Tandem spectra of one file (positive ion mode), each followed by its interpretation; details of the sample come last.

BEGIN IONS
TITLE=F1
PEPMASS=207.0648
91.0545 64 C7H7+ (loss of C4H4O4)
118.0404 35 C8H6O+•
119.0493 70 C8H7O+ (loss of C3H4O3)
121.0279 34 C7H5O2+ (loss of C4H6O2)
132.0195 36
146.0364 24 C9H6O2+•
147.0431 100 C9H7O2+ (loss of C2H4O2)
149.0226 85 C8H5O3+ (loss of C3H6O)
164.0462 38 C9H8O3+•
192.0410 42 C10H8O4+•
END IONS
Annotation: [M+H-H2O]+ of C11H12O5; probably Sinapic acid, COc1cc(C=CC(=O)O)cc(OC)c1O or a near isomer. Class: Cinnamic acids and derivatives. RT = 3.1 min.
Chance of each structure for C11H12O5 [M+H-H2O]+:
  Sinapic acid, COc1cc(C=CC(=O)O)cc(OC)c1O (41%)
  not listed (59%)

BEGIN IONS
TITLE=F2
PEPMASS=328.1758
107.0857 7 C8H11+
135.1168 100 C10H15+ (loss of C6H11NO6)
136.1194 10
156.0287 4 C6H6NO4+ (loss of C10H20O2)
188.0566 10
254.1017 28 C12H16NO5+ (loss of C4H10O)
310.1662 49
311.1655 6
328.1765 15 C16H26NO6+ precursor
END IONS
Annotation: C16H26NO6+; most likely C16H25NO6 as [M+H]+. No structure assigned. RT = 3.1 min

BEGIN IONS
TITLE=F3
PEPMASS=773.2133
123.0801 11 C8H11O+
149.0954 10 C10H13O+
207.1377 100 C13H19O2+
208.1408 14
225.1474 17 C13H21O3+
303.0496 83 C15H11O7+
304.0524 15
409.1832 7
465.1024 39 C21H21O12+
466.1077 10
END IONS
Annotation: C33H41O21+; most likely C33H40O21 as [M+H]+. No structure assigned. This scan alone may not settle the call. RT = 3.2 min.
Chance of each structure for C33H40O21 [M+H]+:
  CC1OC(OC2C(Oc3c(-c4ccc(O)c(O)c4)oc4cc(OC5OC(CO)C(O)C(O)C5O)cc(O)c4c3=O)OC(CO)C(O)C2O)C(O)C(O)C1O (7%)
  CC1OC(OCC2OC(Oc3c(-c4ccc(O)cc4)oc4cc(O)c(OC5OC(CO)C(O)C(O)C5O)c(O)c4c3=O)C(O)C(O)C2O)C(O)C(O)C1O (4%)
  CC1OC(OCC2OC(Oc3cc(O)c4c(=O)c(OC5OC(CO)C(O)C(O)C5O)c(-c5ccc(O)c(O)c5)oc4c3)C(O)C(O)C2O)C(O)C(O)C1O (3%)
  not listed (86%)

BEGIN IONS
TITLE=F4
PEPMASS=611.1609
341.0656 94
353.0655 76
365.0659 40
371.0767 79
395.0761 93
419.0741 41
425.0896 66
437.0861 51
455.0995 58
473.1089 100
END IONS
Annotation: The ion is C27H31O16+. RT = 3.2 min

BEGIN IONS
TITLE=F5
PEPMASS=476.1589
105.0694 11 C8H9+
109.0286 5 C6H5O2+
127.0406 5
133.0662 31
146.0271 9
161.0590 100 C10H9O2+
162.0630 24
193.0853 42 C11H13O3+
221.0799 25 C12H13O4+
248.0582 6 C9H14NO5S+
END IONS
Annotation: Tentative composition C20H30NO10S+. RT = 3.2 min

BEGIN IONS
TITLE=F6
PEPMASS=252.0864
103.0554 11
118.0654 11 C8H8N+ (loss of C4H6O5)
120.0808 100 C8H10N+ (loss of C4H4O5)
121.0844 7
128.0492 8 C9H6N+ (loss of C3H8O5)
146.0600 38 C9H8NO+ (loss of C3H6O4)
188.0701 6 C11H10NO2+ (loss of CH2O2 + H2O)
206.0828 5
END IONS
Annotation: [M+H]+ of C12H13NO5; best candidate, uncertain: n-carboxyacetyl-d-phenylalanine, O=C(O)CC(=O)NC(Cc1ccccc1)C(=O)O. RT = 3.2 min.
Chance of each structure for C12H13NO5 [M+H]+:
  n-carboxyacetyl-d-phenylalanine, O=C(O)CC(=O)NC(Cc1ccccc1)C(=O)O (52%)
  not listed (48%)

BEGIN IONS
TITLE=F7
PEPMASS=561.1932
145.0251 7 C7H6NaO2+
177.0526 25 C8H10NaO3+
219.0610 5
237.0750 6 C12H13O5+
285.0993 5
351.1006 12
365.1290 9
399.1396 15 C20H24NaO7+ (loss of C6H10O5)
401.1590 8 C22H25O7+ (loss of C4H9NaO5)
561.1935 100 C26H34NaO12+ precursor
END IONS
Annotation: Tentatively Citrusin A, COc1cc(C=CCO)ccc1OC(CO)C(O)c1ccc(OC2OC(CO)C(O)C(O)C2O)c(OC)c1 or a related isomer (C26H34O12, [M+Na]+). This scan alone may not settle the call. RT = 3.3 min.
Chance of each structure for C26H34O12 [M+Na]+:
  Citrusin A, COc1cc(C=CCO)ccc1OC(CO)C(O)c1ccc(OC2OC(CO)C(O)C(O)C2O)c(OC)c1 (40%)
  COc1cc(C(O)C(COC2OC(CO)C(O)C(O)C2O)Oc2ccc(C=CCO)cc2OC)ccc1O (4%)
  COc1ccc(C=CCO)cc1OC(CO)C(O)c1ccc(OC2OC(CO)C(O)C(O)C2O)c(OC)c1 (3%)
  not listed (53%)

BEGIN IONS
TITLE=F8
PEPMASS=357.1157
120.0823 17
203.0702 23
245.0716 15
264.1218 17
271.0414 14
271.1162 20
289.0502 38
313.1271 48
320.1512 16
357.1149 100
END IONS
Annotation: Precursor loses C3H2O3 to 271.1162. RT = 3.4 min

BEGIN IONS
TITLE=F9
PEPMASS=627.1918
153.0178 38 C7H5O4+
195.0279 21 C9H7O5+
273.0751 63 C15H13O5+
301.0701 40 C16H13O6+
319.0808 100 C16H15O7+
320.0857 20
355.0807 16 C19H15O7+
385.0921 16 C20H17O8+
487.1238 17
624.0310 20
END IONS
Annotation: C28H35O16+; most likely C28H34O16 as [M+H]+. No structure assigned. Class: Flavonoids. RT = 3.4 min.
Chance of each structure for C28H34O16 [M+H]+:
  COc1ccc(C2Oc3cc(OC4OC(CO)C(O)C(O)C4OC4OC(C)C(O)C(O)C4O)cc(O)c3C(=O)C2O)cc1O (8%)
  COc1cc(C2Oc3cc(O)cc(O)c3C(=O)C2OC2OC(COC3OC(C)C(O)C(O)C3O)C(O)C(O)C2O)ccc1O (3%)
  not listed (89%)

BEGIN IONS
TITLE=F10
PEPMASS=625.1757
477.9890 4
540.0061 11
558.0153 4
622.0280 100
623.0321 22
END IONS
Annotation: The ion is C28H33O16+. Some main peaks are unassigned, so the spectrum may be mixed. RT = 3.5 min

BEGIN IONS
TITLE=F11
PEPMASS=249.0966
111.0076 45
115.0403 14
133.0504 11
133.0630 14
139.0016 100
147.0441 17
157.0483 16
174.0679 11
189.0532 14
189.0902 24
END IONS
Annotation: The ion is C10H17O7+. This scan alone may not settle the call. Some main peaks are unassigned, so the spectrum may be mixed. RT = 3.5 min

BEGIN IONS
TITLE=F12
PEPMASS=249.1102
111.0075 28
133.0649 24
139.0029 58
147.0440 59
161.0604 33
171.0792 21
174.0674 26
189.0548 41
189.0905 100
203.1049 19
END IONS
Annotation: Precursor loses CH2O2 to 203.1049. Fragments with one fitting formula: 111.0075 C5H3O3+. RT = 3.5 min

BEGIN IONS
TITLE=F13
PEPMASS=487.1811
163.0387 15 C9H7O3+
205.0493 23 C11H9O4+
219.1021 12 C13H15O3+
229.0846 4
247.0964 100 C14H15O4+
248.0996 17
271.0965 7
289.1069 22 C16H17O5+ (loss of C6H14O7)
290.1096 5
END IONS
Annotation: C22H31O12+; most likely C22H30O12 as [M+H]+. No structure assigned. RT = 3.6 min.
Chance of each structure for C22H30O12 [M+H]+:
  CC(C)(O)CC(O)Oc1c(CCC(=O)O)c(OC2OC(CO)C(O)C(O)C2O)cc2occc12 (12%)
  CC(C)(O)C(O)COc1c(OC2OC(CO)C(O)C(O)C2O)c(CCC(=O)O)cc2ccoc12 (in silico) (6%)
  not listed (82%)

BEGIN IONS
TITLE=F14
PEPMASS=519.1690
131.0497 5 C9H7O+
177.0530 11 C8H10NaO3+
271.0788 100 C10H16NaO7+
272.0831 14
517.2199 17
END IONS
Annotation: Tentative composition C20H32NaO14+. RT = 3.6 min

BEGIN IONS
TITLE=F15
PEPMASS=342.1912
119.0489 9 C8H7O+
135.1171 100 C10H15+
137.0556 12
147.0443 24 C9H7O2+ (loss of C8H21NO4)
148.0456 17
188.0561 11 C7H10NO5+ (loss of C10H18O)
254.1008 9
310.1637 49 C16H24NO5+ (loss of CH4O)
311.1681 12
342.1955 10
END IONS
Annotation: Tentative composition C17H28NO6+. RT = 3.6 min

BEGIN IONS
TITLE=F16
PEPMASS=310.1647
107.0855 16 C8H11+
135.1164 100 C10H15+ (loss of C6H9NO5)
136.1203 8
216.0875 5 C9H14NO5+ (loss of C7H10)
310.1621 14 C16H24NO5+ precursor
END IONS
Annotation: Tentative composition C16H24NO5+. RT = 3.7 min

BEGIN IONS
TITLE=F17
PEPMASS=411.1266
117.0346 7
127.0364 5 C4H8NaO3+
145.0291 51 C9H5O2+
149.0601 7 C9H9O2+
163.1132 6
177.0541 100 C10H9O3+
226.0708 5
249.0736 44 C11H14NaO5+ (loss of C6H10O5)
250.0755 5
411.1254 69 C17H24NaO10+ precursor
END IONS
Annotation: C17H24NaO10+; most likely C17H24O10 as [M+Na]+. No structure assigned. Another ion of the same compound would help confirm this. RT = 3.7 min

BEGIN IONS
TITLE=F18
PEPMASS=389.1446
123.1171 14 C9H15+
127.0381 6 C6H7O3+
161.0956 5 C11H13O+
167.0697 100 C9H11O3+
168.0721 11
173.1330 9 C13H17+
191.0699 6 C11H11O3+ (loss of C6H14O7)
191.1420 5 C13H19O+ (loss of C4H6O9)
209.0810 17 C11H13O4+ (loss of C6H12O6)
227.0932 12
END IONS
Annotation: C17H25O10+; most likely C17H24O10 as [M+H]+. No structure assigned. RT = 3.7 min

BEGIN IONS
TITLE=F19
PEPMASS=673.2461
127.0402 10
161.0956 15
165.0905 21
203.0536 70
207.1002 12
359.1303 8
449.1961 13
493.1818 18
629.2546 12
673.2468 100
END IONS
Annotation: Tentative composition C32H42NaO14+. RT = 3.8 min

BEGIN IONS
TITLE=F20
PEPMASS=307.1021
85.0291 18 C4H5O2+
99.0448 30 C5H7O2+
103.0388 29 C4H7O3+
107.0861 24 C8H11+
109.0284 19 C6H5O2+ (loss of C6H14O7)
127.0395 64 C6H7O3+ (loss of C6H12O6)
135.1171 100
145.0491 12 C6H9O4+ (loss of C6H10O5)
147.0420 11
200.1304 7
END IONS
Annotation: Tentative composition C12H19O9+. RT = 3.8 min.
Chance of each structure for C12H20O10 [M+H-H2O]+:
  CC(O)(CC(=O)O)CC(=O)OCC1OC(O)C(O)C(O)C1O (30%)
  not listed (70%)

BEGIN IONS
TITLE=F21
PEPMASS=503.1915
137.0596 100 C8H9O2+
161.0609 30
175.0771 32
177.0544 16 C10H9O3+
199.0763 17
251.1073 27 C17H15O2+
279.1010 30 C18H15O3+
291.0990 17
311.1282 45 C19H19O4+ (loss of C7H12O6)
501.1567 28
END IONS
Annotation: Tentatively Dehydrodiconiferyl alcohol 4-O-beta-D-glucopyranoside, COc1cc(C2Oc3c(OC)cc(C=CCO)cc3C2CO)ccc1OC1OC(CO)C(O)C(O)C1O or a related isomer (C26H32O11, [M+H-H2O]+). This scan alone may not settle the call. RT = 3.8 min.
Chance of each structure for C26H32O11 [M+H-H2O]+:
  Dehydrodiconiferyl alcohol 4-O-beta-D-glucopyranoside, COc1cc(C2Oc3c(OC)cc(C=CCO)cc3C2CO)ccc1OC1OC(CO)C(O)C(O)C1O (41%)
  not listed (59%)

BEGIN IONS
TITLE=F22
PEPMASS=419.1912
127.0391 25 C6H7O3+
135.1156 26
145.0284 30 C9H5O2+
153.1267 34 C10H17O+
177.0543 47 C10H9O3+
178.0578 45
201.0181 100
203.0342 47 C11H7O4+
269.0803 46
287.0914 49 C16H15O5+ (loss of C3H16O5)
END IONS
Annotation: The ion is C19H31O10+. This scan alone may not settle the call. RT = 3.9 min.
Chance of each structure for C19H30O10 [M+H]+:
  CC(C)C1=CC(OC2OC(COC(=O)CC(=O)O)C(O)C(O)C2O)C(C)(O)CC1 (12%)
  CC(C)C1=C(OC2OC(COC(=O)CC(=O)O)C(O)C(O)C2O)CC(C)(O)CC1 (5%)
  not listed (83%)

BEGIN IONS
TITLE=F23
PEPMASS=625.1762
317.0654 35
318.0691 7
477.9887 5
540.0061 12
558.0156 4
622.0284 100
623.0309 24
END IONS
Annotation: The ion is C28H33O16+. Some main peaks are unassigned, so the spectrum may be mixed. RT = 4.0 min

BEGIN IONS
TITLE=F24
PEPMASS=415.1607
127.0372 9
145.0289 29 C9H5O2+
147.0454 12
149.0974 9
151.0384 51 C8H7O3+
151.1142 9
167.1054 12
177.0543 100 C10H9O3+
178.0605 12
215.1062 8 C14H15O2+
END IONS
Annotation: The ion is C19H27O10+. This scan alone may not settle the call. RT = 4.0 min

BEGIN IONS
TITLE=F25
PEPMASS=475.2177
123.1160 44 C9H15+
127.0395 60 C6H7O3+
135.1173 39 C10H15+
145.0489 48 C6H9O4+
153.1269 100 C10H17O+
159.0266 32
167.0713 74
191.0689 31
209.0819 43
209.1540 25 C13H21O2+
END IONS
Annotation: Tentative composition C22H35O11+. RT = 4.0 min

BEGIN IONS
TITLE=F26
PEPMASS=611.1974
85.0292 5 C4H5O2+
129.0547 4 C6H9O3+
153.0182 13 C7H5O4+
177.0546 7 C10H9O3+
195.0287 5 C9H7O5+
263.0548 5 C13H11O6+
303.0864 100 C16H15O6+
304.0899 18
END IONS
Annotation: Tentatively Hesperidin, COc1ccc(C2CC(=O)c3c(O)cc(OC4OC(COC5OC(C)C(O)C(O)C5O)C(O)C(O)C4O)cc3O2)cc1O or a related isomer (C28H34O15, [M+H]+). RT = 4.0 min.
Chance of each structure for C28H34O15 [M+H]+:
  Hesperidin, COc1ccc(C2CC(=O)c3c(O)cc(OC4OC(COC5OC(C)C(O)C(O)C5O)C(O)C(O)C4O)cc3O2)cc1O (52%)
  Neohesperidin, COc1ccc(C2CC(=O)c3c(O)cc(OC4OC(CO)C(O)C(O)C4OC4OC(C)C(O)C(O)C4O)cc3O2)cc1O (15%)
  not listed (33%)

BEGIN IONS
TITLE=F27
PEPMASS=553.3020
86.0974 23
146.0604 32 C9H8NO+
188.1423 38 C13H18N+
232.1573 22 C14H20N2O+•
243.1497 16 C15H19N2O+
259.1426 29 C15H19N2O2+
275.1339 19 C10H19N4O5+
383.1925 30 C17H27N4O6+ (loss of C13H14)
468.2115 100 C25H30N3O6+ (loss of C5H11N)
469.2185 22 C25H31N3O6+•
END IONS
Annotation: C30H41N4O6+; most likely C30H40N4O6 as [M+H]+. No structure assigned. RT = 4.1 min

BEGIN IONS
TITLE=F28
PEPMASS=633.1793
303.0840 7 C14H16NaO6+
304.0894 2
325.0707 5 C18H13O6+
329.1024 23 C18H17O6+
330.1042 4
331.0984 10 C12H20NaO9+
332.1068 2
451.1217 2
483.1154 4
633.1783 100 C28H34NaO15+ precursor
END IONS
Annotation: Tentatively Hesperidin, COc1ccc(C2CC(=O)c3c(O)cc(OC4OC(COC5OC(C)C(O)C(O)C5O)C(O)C(O)C4O)cc3O2)cc1O or a related isomer (C28H34O15, [M+Na]+). RT = 4.1 min.
Chance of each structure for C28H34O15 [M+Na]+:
  Hesperidin, COc1ccc(C2CC(=O)c3c(O)cc(OC4OC(COC5OC(C)C(O)C(O)C5O)C(O)C(O)C4O)cc3O2)cc1O (22%)
  Neohesperidin, COc1ccc(C2CC(=O)c3c(O)cc(OC4OC(CO)C(O)C(O)C4OC4OC(C)C(O)C(O)C4O)cc3O2)cc1O (3%)
  not listed (75%)

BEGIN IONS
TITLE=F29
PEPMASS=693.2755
147.0431 16 C9H7O2+
204.0663 14
207.0653 16 C11H11O4+
259.1106 11 C19H15O+
301.1181 55 C16H17N2O4+
302.1202 11
319.1285 100 C16H19N2O5+
320.1331 16
337.1428 13 C21H21O4+
389.1231 8
END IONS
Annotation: C35H41N4O11+; most likely C35H40N4O11 as [M+H]+. No structure assigned. RT = 4.1 min.
Chance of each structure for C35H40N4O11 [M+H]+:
  COC(=O)C1C(=O)c2c([nH]c(Cc3[nH]c(C=O)c(C)c3CCO)c2C)C1c1[nH]c(C=C2NC(=O)C(C(O)CO)=C2CO)c(C)c1CCC(=O)O (in silico) (11%)
  not listed (89%)

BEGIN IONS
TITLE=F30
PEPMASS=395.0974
119.0493 14 C8H7O+
147.0437 100 C9H7O2+
148.0476 10
END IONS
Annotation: Tentative composition C18H19O10+. RT = 4.2 min

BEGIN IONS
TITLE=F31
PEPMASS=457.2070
109.0282 15 C6H5O2+
127.0380 16 C6H7O3+
135.0796 14 C9H11O+
137.0949 25
147.0435 98 C9H7O2+
149.1323 12 C11H17+
151.1116 82 C10H15O+
165.1272 47 C11H17O+
191.1428 22 C13H19O+
209.1536 100 C13H21O2+
END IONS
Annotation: C22H33O10+; most likely C22H32O10 as [M+H]+. No structure assigned. RT = 4.2 min.
Chance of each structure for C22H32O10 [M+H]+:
  CC1=CC(=O)CC(C)(C)C1C=CC(C)OC1OC(COC(=O)CC(=O)O)C(O)C(O)C1O (in silico) (17%)
  not listed (83%)

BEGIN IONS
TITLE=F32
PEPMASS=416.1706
84.0827 25
119.0481 16 C8H7O+
130.0865 100 C6H12NO2+
131.0910 12
145.0253 7
147.0428 63
148.0471 13
177.0549 15 C10H9O3+
193.0470 9
416.1734 14 C22H26NO7+ precursor
END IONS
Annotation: Tentative composition C22H26NO7+. RT = 4.2 min

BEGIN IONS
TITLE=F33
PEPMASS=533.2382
95.0134 19 C5H3O2+
131.0485 54 C9H7O+
161.0592 100 C10H9O2+
163.0741 23
187.0753 24 C12H11O2+
243.1025 30 C15H15O3+
321.1871 25
349.1819 21
369.2046 25 C23H29O4+ (loss of C5H8O6)
375.1061 32 C19H19O8+ (loss of C9H18O2)
END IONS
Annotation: Tentatively Nomilinic acid, CC(=O)OC(CC(=O)O)C1(C)C(C(C)(C)O)CC(=O)C2(C)C1CCC1(C)C(c3ccoc3)OC(=O)C3OC312 or a related isomer (C28H36O10, [M+H]+). RT = 4.3 min.
Chance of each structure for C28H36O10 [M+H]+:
  Nomilinic acid, CC(=O)OC(CC(=O)O)C1(C)C(C(C)(C)O)CC(=O)C2(C)C1CCC1(C)C(c3ccoc3)OC(=O)C3OC312 (45%)
  CC(=O)OC(C)(C)C1C(=O)CC2(C)C(CCC3(C)C(c4ccoc4)OC(=O)C4OC432)C1(C)C(O)CC(=O)O (6%)
  CC(=O)OC1CC2C(C)(C)OC(=O)CC(O)C2(C)C2C(O)CC3(C)C(c4ccoc4)OC(=O)C4OC43C12C (5%)
  not listed (44%)

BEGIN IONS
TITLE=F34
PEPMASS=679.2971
166.0864 28 C9H12NO2+
325.1178 30 C18H17N2O4+
337.1183 70 C19H17N2O4+
338.1228 22
464.2195 34
490.1979 100 C27H28N3O6+ (loss of C8H15NO4)
491.2004 28
522.2241 49 C28H32N3O7+ (loss of C7H11NO3)
523.2287 23
647.2703 27 C34H39N4O9+ (loss of CH4O)
END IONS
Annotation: [M+H]+ of C35H42N4O10; best candidate, uncertain: Hv-NCC-1, COC(=O)C1C(=O)c2c([nH]c(Cc3[nH]c(C=O)c(C)c3CCO)c2C)C1c1[nH]c(CC2NC(=O)C(C(O)CO)=C2C)c(C)c1CCC(=O)O. RT = 4.3 min.
Chance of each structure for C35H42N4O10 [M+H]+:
  Hv-NCC-1, COC(=O)C1C(=O)c2c([nH]c(Cc3[nH]c(C=O)c(C)c3CCO)c2C)C1c1[nH]c(CC2NC(=O)C(C(O)CO)=C2C)c(C)c1CCC(=O)O (68%)
  not listed (32%)

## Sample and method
Source given for the study: food metagenome
Acquired on: maXis
Study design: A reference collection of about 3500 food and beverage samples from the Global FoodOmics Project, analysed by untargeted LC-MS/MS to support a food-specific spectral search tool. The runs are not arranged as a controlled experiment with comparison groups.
Material: food and beverage
Extract: ethanol
Method: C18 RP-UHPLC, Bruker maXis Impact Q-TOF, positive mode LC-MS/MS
Data set: Global Foodomics dataset 3500
